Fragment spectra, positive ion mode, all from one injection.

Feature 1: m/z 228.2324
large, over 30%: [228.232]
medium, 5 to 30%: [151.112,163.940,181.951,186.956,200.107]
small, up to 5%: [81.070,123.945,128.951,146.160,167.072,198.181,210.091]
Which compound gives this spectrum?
Reads as inorganic or metal-containing ion. A better scan would help confirm this. Estimated probability 0.78. tR 2.6 min.

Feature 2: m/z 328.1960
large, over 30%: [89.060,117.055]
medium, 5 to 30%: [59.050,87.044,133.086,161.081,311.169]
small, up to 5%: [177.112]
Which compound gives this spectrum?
[M+NH4]+ of C13H26O8, probably COC(=O)COCCOCCOCCOCCOCCO. Class: Carboxylic acids and derivatives. Estimated probability 0.72. tR 2.5 min.
Peaks: 311.169 C13H27O8+ loss of NH3; 177.112 C8H17O4+; 161.081 C7H13O4+; 133.086 C6H13O3+; 117.055 C5H9O3+; 89.060 C4H9O2+; 87.044 C4H7O2+; 59.050 C3H7O+
Candidates for C13H26O8 [M+NH4]+, with the chance of each: COC(=O)COCCOCCOCCOCCOCCO, p=72%; something else, p=28%

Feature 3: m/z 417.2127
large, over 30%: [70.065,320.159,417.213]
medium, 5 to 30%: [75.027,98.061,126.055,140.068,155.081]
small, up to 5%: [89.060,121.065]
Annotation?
Ion C21H29N4O5+, likely [M+H]+ of C21H28N4O5; structure open. Estimated probability 0.89. tR 2.5 min.
Peaks: 417.213 C21H29N4O5+ (precursor); 155.081 C7H11N2O2+; 126.055 C6H8NO2+; 121.065 C8H9O+; 98.061 C5H8NO+; 70.065 C4H8N+
Candidates for C21H28N4O5 [M+H]+, with the chance of each: O=C(CNC(=O)C1CCCN1C(=O)C1CCCN1)NC(Cc1ccccc1)C(=O)O (in silico), p=13%; O=C(O)C(Cc1ccccc1)NC(=O)C1CCCN1C(=O)CNC(=O)C1CCCN1 (in silico), p=7%; something else, p=80%

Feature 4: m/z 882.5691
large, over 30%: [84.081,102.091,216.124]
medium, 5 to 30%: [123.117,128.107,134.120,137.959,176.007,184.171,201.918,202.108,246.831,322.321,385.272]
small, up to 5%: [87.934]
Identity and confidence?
Fragments with one fitting formula: 128.107 C7H14NO+, 123.117 C9H15+, 102.091 C5H12NO+, 84.081 C5H10N+. Commonly read as 84.081 (lysine or pipecolate immonium), though other structures fit. tR 2.8 min.

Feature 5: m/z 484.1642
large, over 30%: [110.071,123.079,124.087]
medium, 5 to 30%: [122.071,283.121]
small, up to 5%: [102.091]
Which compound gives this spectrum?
Fragments with one fitting formula: 124.087 C6H10N3+, 122.071 C6H8N3+, 110.071 C5H8N3+. Commonly read as 110.071 (histidine immonium), though other structures fit. Ranked ion formulas (unconfirmed): C23H26N5O5S+ (100% of fragment height). tR 2.5 min.

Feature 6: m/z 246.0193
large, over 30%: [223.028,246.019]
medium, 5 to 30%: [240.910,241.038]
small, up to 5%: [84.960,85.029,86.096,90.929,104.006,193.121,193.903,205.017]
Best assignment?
Reads as metal adduct ion. Estimated probability 0.77. tR 2.7 min.

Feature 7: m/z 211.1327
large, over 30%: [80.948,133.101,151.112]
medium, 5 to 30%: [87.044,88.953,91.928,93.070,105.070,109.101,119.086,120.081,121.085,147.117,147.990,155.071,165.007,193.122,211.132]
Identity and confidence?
Precursor loses H2O to 193.122, C4H8 to 155.071, C2H4O2 to 151.112, CH2O2 + H2O to 147.117. Fragments with one fitting formula: 155.071 C8H11O3+, 151.112 C10H15O+, 147.117 C11H15+, 133.101 C10H13+, 119.086 C9H11+, 109.101 C8H13+, 105.070 C8H9+, 93.070 C7H9+, 87.044 C4H7O2+. tR 2.7 min.

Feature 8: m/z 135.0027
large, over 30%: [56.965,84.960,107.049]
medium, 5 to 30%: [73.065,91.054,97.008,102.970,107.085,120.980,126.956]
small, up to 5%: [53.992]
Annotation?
Not annotated. tR 2.6 min.

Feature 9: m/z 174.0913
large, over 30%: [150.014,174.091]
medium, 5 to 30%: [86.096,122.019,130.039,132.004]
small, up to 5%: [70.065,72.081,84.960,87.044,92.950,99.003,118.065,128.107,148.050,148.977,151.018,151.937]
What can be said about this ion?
Not annotated. tR 2.6 min.

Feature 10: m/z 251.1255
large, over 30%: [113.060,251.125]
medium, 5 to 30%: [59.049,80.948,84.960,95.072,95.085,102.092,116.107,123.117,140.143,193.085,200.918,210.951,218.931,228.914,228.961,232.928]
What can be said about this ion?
Best ion formula, uncertain: C12H20NaO4+. A better scan would help confirm this. tR 2.8 min.

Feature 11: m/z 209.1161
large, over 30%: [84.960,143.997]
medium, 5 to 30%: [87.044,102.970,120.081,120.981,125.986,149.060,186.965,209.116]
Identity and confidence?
Best ion formula, uncertain: C12H17O3+. A better scan would help confirm this. Some main peaks are unassigned, so the spectrum may be mixed. tR 2.8 min.

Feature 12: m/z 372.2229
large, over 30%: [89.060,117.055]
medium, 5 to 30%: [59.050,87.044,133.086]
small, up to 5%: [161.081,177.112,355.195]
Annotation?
[M+NH4]+ of C15H30O9, probably COC(=O)COCCOCCOCCOCCOCCOCCO. Class: Carboxylic acids and derivatives. Estimated probability 0.73. tR 2.7 min.
Peaks: 355.195 C15H31O9+ loss of NH3; 177.112 C8H17O4+; 161.081 C7H13O4+; 133.086 C6H13O3+; 117.055 C5H9O3+; 89.060 C4H9O2+; 87.044 C4H7O2+; 59.050 C3H7O+
Candidates for C15H30O9 [M+NH4]+, with the chance of each: COC(=O)COCCOCCOCCOCCOCCOCCO, p=73%; O=C(O)CCOCCOCCOCCOCCOCCOCCO, p=5%; something else, p=22%

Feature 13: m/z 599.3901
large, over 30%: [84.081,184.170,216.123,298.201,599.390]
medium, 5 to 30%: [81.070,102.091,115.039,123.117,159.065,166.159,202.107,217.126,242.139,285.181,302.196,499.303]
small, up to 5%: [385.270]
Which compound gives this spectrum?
Best ion formula, uncertain: C31H55N2O9+. Estimated probability 0.67. tR 2.5 min.
Peaks: 599.390 C31H55N2O9+ (precursor); 499.303 C25H43N2O8+; 385.270 C20H37N2O5+; 302.196 C15H28NO5+; 298.201 C16H28NO4+; 285.181 C14H25N2O4+; 242.139 C12H20NO4+; 216.123 C10H18NO4+; 202.107 C9H16NO4+; 184.170 C11H22NO+; 166.159 C11H20N+; 159.065 C7H11O4+; 123.117 C9H15+; 115.039 C5H7O3+; 102.091 C5H12NO+; 84.081 C5H10N+; 81.070 C6H9+

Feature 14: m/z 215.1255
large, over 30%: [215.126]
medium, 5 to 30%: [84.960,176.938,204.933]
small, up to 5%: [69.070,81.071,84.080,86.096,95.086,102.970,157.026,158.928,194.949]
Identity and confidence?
Reads as inorganic or metal-containing ion. A better scan would help confirm this. Estimated probability 0.77. tR 2.3 min.

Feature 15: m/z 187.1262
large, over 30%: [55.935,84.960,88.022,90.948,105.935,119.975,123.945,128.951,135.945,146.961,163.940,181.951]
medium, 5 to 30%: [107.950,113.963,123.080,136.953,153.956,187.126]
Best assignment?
Reads as inorganic or metal-containing ion. A better scan would help confirm this. Estimated probability 0.78. tR 2.3 min.

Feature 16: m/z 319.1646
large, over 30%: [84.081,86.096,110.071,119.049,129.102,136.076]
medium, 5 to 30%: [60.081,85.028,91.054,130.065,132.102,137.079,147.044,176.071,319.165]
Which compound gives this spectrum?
[M+H]+ of C17H22N2O4; best candidate, uncertain: C[N+](C)(C)CC(CC(=O)[O-])OC(=O)Cc1c[nH]c2ccccc12. A better scan would help confirm this. Estimated probability 0.63. tR 2.7 min.
Peaks: 319.165 C17H23N2O4+ (precursor); 176.071 C10H10NO2+; 147.044 C9H7O2+; 136.076 C8H10NO+; 132.102 C6H14NO2+; 130.065 C9H8N+; 129.102 C6H13N2O+; 119.049 C8H7O+; 91.054 C7H7+; 86.096 C5H12N+; 85.028 C4H5O2+; 84.081 C5H10N+; 60.081 C3H10N+
Candidates for C17H22N2O4 [M+H]+, with the chance of each: C[N+](C)(C)CC(CC(=O)[O-])OC(=O)Cc1c[nH]c2ccccc12, p=63%; something else, p=37%

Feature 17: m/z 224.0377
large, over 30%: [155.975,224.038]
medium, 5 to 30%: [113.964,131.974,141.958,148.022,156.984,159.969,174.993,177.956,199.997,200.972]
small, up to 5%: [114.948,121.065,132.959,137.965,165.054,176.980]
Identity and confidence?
Reads as inorganic or metal-containing ion. Estimated probability 0.80. tR 2.7 min.

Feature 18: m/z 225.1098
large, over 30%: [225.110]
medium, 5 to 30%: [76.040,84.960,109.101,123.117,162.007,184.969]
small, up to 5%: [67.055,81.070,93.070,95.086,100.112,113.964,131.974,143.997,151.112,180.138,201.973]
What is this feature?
Ion formula C10H18NaO4+; adduct and structure open. This ion alone may not settle the call. tR 2.6 min.

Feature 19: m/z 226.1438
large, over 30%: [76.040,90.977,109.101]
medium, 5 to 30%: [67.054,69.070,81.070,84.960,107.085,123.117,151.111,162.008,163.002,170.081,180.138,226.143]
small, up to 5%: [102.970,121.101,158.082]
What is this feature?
Ion C12H20NO3+, likely [M+H]+ of C12H19NO3; structure open. Estimated probability 0.72. tR 2.7 min.
Peaks: 226.143 C12H20NO3+ (precursor); 180.138 C11H18NO+ loss of CH2O2; 170.081 C8H12NO3+ loss of C4H8; 158.082 C7H12NO3+ loss of C5H8; 151.111 C10H15O+ loss of C2H5NO2; 123.117 C9H15+; 121.101 C9H13+; 109.101 C8H13+; 107.085 C8H11+; 81.070 C6H9+; 76.040 C2H6NO2+; 69.070 C5H9+; 67.054 C5H7+

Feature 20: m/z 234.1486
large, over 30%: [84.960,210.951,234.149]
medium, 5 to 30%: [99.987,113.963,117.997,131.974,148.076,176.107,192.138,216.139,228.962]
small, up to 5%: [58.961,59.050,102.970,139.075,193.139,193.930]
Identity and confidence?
Ion formula C14H20NO2+; adduct and structure open. A better scan would help confirm this. tR 2.3 min.

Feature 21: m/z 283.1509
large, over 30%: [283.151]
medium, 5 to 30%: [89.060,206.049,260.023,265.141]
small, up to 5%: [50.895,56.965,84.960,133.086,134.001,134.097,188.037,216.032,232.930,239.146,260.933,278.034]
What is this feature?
Precursor loses H2O to 265.141. Fragments with one fitting formula: 133.086 C6H13O3+, 89.060 C4H9O2+. Commonly read as 133.086 (polyethylene glycol unit), 89.060 (polyethylene glycol unit), though other structures fit. tR 2.5 min.

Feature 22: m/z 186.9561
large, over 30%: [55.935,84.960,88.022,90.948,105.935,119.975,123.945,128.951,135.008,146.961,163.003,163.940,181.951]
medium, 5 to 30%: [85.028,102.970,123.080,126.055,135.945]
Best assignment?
Reads as inorganic or metal-containing ion. Estimated probability 0.80. tR 2.8 min.

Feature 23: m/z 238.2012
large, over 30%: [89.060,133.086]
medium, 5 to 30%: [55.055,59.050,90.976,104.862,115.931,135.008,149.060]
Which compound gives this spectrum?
No annotation. tR 2.3 min.

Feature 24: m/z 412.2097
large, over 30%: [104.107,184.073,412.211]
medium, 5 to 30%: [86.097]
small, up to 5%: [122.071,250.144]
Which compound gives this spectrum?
A weak lead: LPC 9:1;O, C17H34NO8P, [M+H]+. Estimated probability 0.73. tR 2.7 min.
Peaks: 412.211 C17H35NO8P+ (precursor); 250.144 C14H20NO3+; 184.073 C5H15NO4P+; 104.107 C5H14NO+; 86.097 C5H12N+

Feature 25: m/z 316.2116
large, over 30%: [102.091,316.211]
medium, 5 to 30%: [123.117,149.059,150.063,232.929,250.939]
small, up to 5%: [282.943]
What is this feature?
Ion C16H30NO5+, likely [M+H]+ of C16H29NO5; structure open. Estimated probability 0.87. tR 2.3 min.
Peaks: 316.211 C16H30NO5+ (precursor); 149.059 C9H9O2+; 123.117 C9H15+; 102.091 C5H12NO+
Candidates for C16H29NO5 [M+H]+, with the chance of each: COC(=O)CCC(=O)OCCN1C(C)(C)CC(O)CC1(C)C, p=21%; COC(=O)CCC(=O)OC1CC(C)(C)N(CCO)C(C)(C)C1 (in silico), p=6%; something else, p=73%
